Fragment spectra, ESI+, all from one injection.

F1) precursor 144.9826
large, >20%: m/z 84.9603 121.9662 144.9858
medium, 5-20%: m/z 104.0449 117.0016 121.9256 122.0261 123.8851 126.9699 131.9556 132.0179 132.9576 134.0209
Best ion formula, uncertain: C5H2N2NaS+. A better scan would help confirm this. Some main peaks are unassigned, so the spectrum may be mixed. It comes off at 5.4 min.

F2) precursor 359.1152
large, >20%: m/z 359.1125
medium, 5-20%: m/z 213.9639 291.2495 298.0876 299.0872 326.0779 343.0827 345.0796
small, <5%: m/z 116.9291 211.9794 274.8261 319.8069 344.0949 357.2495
The ion is C19H19O7+. A better scan would help confirm this. It comes off at 5.6 min.

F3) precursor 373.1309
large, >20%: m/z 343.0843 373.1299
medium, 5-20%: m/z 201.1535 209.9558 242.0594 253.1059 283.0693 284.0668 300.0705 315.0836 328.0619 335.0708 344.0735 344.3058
Best ion formula, uncertain: C20H21O7+. It comes off at 5.7 min.

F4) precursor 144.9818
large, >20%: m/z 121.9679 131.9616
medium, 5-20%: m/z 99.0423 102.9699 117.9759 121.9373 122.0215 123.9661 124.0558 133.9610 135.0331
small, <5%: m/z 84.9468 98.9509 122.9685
Reads as inorganic or metal-containing ion. It comes off at 5.9 min.

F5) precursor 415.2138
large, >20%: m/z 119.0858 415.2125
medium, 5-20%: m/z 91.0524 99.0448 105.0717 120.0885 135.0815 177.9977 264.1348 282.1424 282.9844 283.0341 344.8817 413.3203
Best ion formula, uncertain: C24H31O6+. It comes off at 6.2 min.

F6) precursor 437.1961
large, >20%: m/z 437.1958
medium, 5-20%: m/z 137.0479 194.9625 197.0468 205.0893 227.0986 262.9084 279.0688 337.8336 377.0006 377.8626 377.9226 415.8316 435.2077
Best ion formula, uncertain: C24H30NaO6+. This ion alone may not settle the call. It comes off at 6.2 min.

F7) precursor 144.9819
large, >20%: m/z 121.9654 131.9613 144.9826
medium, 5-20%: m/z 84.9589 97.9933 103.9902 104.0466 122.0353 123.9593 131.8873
Reads as inorganic or metal-containing ion. It comes off at 6.2 min.

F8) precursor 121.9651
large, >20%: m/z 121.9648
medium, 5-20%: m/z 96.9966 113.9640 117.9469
Reads as inorganic or metal-containing ion. A better scan would help confirm this. It comes off at 6.5 min.

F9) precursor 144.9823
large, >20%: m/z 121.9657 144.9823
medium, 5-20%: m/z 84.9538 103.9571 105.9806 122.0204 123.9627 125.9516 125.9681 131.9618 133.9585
Reads as inorganic or metal-containing ion. It comes off at 6.7 min.

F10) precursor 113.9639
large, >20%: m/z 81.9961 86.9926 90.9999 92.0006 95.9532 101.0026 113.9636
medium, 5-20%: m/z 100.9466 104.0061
Reads as inorganic or metal-containing ion. A better scan would help confirm this. It comes off at 6.9 min.

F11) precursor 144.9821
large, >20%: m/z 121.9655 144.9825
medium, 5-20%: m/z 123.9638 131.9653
Reads as inorganic or metal-containing ion. It comes off at 7.3 min.

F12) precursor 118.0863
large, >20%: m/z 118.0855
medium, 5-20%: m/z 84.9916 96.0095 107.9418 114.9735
The ion is C5H12NO2+. It comes off at 7.4 min.

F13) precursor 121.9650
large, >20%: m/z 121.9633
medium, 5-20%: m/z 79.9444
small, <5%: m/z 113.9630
Reads as inorganic or metal-containing ion. A better scan would help confirm this. It comes off at 7.7 min.

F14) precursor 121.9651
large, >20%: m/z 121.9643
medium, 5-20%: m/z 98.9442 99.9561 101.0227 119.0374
Reads as inorganic or metal-containing ion. A better scan would help confirm this. It comes off at 7.7 min.

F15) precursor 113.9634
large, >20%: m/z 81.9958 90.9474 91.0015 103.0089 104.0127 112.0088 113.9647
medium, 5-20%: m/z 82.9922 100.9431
Reads as inorganic or metal-containing ion. A better scan would help confirm this. It comes off at 7.9 min.

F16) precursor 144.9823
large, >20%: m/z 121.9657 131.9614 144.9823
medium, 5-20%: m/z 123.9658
Reads as inorganic or metal-containing ion. It comes off at 8.0 min.

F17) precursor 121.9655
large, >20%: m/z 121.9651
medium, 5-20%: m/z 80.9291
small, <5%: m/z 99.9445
Reads as inorganic or metal-containing ion. A better scan would help confirm this. It comes off at 8.2 min.

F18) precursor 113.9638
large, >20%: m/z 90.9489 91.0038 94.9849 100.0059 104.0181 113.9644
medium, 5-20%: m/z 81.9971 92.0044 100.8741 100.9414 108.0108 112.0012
Reads as inorganic or metal-containing ion. A better scan would help confirm this. It comes off at 8.5 min.

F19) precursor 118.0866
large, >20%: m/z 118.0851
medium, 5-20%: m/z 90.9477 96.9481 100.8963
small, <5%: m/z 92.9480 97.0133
Best ion formula, uncertain: C5H12NO2+. It comes off at 8.6 min.

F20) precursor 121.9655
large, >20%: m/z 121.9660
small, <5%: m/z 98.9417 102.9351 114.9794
Reads as inorganic or metal-containing ion. A better scan would help confirm this. It comes off at 8.8 min.

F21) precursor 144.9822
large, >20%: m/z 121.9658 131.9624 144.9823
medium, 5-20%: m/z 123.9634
Reads as inorganic or metal-containing ion. It comes off at 8.9 min.

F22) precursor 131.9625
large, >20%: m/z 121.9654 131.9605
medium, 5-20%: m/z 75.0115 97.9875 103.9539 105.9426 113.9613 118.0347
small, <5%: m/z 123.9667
Reads as inorganic or metal-containing ion. A better scan would help confirm this. It comes off at 9.1 min.

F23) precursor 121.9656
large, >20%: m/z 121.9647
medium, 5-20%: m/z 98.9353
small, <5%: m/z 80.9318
Reads as inorganic or metal-containing ion. A better scan would help confirm this. It comes off at 9.3 min.

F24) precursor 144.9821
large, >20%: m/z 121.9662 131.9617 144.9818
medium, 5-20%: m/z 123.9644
Reads as inorganic or metal-containing ion. It comes off at 9.4 min.

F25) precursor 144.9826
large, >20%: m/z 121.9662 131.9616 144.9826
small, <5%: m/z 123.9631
Best ion formula, uncertain: C5H2N2NaS+. A better scan would help confirm this. Some main peaks are unassigned, so the spectrum may be mixed. It comes off at 10.0 min.

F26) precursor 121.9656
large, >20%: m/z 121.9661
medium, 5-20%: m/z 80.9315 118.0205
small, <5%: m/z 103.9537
Reads as inorganic or metal-containing ion. A better scan would help confirm this. It comes off at 10.4 min.

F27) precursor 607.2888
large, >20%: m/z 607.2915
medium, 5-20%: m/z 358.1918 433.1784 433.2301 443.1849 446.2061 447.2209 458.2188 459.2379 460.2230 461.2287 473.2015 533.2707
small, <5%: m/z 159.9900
Precursor loses C6H10O4 to 461.2287. Best ion formula, uncertain: C36H39N4O5+. A better scan would help confirm this. It comes off at 10.4 min.
Possible structures for C36H38N4O5 [M+H]+ (probability): C=Cc1c(C)c2cc3[nH]c(c(C)c3C=C)c(=O)c3nc(cc4[nH]c(cc1[nH]2)c(C)c4CCC(=O)OC)C(CCC(=O)OC)=C3C, p=14%; C=Cc1c(C)c2cc3nc(cc4[nH]c(cc5nc(cc1[nH]2)C1(C)OC51C=C)c(C)c4CCC(=O)OC)C(CCC(=O)OC)=C3C, p=9%; C=CC1=C(C)C2=NC1=Cc1[nH]c(c(=C(C)O)c1C)=CC1=NC(=CC3=NC(=C2)C(C)=C3CCC(=O)OC)C(CCC(=O)OC)=C1C, p=5%; C=CC1=C(C)C2=NC1=CC1=NC(=CC3=NC(=Cc4[nH]c(c(=C(C)O)c4C)=C2)C(C)=C3CCC(=O)OC)C(CCC(=O)OC)=C1C, p=4%; none of these, p=68%

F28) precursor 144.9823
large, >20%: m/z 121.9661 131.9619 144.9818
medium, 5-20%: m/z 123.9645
Reads as inorganic or metal-containing ion. It comes off at 10.6 min.

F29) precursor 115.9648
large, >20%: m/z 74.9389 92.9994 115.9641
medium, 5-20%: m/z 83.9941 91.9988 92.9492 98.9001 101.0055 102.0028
Reads as inorganic or metal-containing ion. A better scan would help confirm this. It comes off at 10.7 min.

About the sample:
Sample origin: Citrus sinensis
MS platform: maXis 4G
This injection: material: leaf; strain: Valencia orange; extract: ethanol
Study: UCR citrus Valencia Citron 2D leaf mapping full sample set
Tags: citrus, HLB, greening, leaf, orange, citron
